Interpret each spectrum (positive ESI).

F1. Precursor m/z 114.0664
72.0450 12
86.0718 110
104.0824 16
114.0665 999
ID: [M+H]+ of C4H7N3O, probably Creatinine, CN1CC(=O)NC1=N. Retention 3.8 min. CE 35.
Peaks:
- 114.0665 = C4H8N3O+ precursor
- 86.0718 = C3H8N3+ (CO lost)
- 72.0450 = C3H6NO+ (CH2N2 lost)
Possible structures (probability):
- Creatinine, CN1CC(=O)NC1=N as [M+H]+, p=0.71
- Creatine, CN(CC(=O)O)C(=N)N as [M+H-H2O]+, p=0.05
- other, p=0.24

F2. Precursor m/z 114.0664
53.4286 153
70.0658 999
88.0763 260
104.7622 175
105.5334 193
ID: Best ion formula, uncertain: C4H8N3O+. Retention 3.8 min. CE 35.

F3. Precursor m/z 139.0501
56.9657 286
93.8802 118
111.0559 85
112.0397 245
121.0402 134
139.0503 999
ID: Likely formula C6H6N2O2 ([M+H]+, ion C6H7N2O2+). The spectrum may be mixed. Retention 3.9 min. CE 35.
Peaks:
- 139.0503 = C6H7N2O2+ precursor
- 121.0402 = C6H5N2O+ (H2O lost)
- 112.0397 = C5H6NO2+ (HCN lost)
- 111.0559 = C5H7N2O+ (CO lost)
Possible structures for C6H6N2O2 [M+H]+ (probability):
- 2-aminonicotinic acid, Nc1ncccc1C(=O)O, p=0.25
- 5H-1,3-diazepine-6-carboxylic acid, O=C(O)C1=CN=CN=CC1, p=0.05
- other, p=0.70

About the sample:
Organism or sample type: Mus musculus
Acquired on: Thermo Q Exactive Orbitrap
Study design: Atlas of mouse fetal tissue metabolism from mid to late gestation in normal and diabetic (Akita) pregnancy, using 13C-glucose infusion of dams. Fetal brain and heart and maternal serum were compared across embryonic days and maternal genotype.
Time: embryonic day 10
Material: fetal brain
Health: normal pregnancy (euglycemic)
Treatment: 13C-glucose infusion of dam for 3 hours
Genotype: wild type dam
Title: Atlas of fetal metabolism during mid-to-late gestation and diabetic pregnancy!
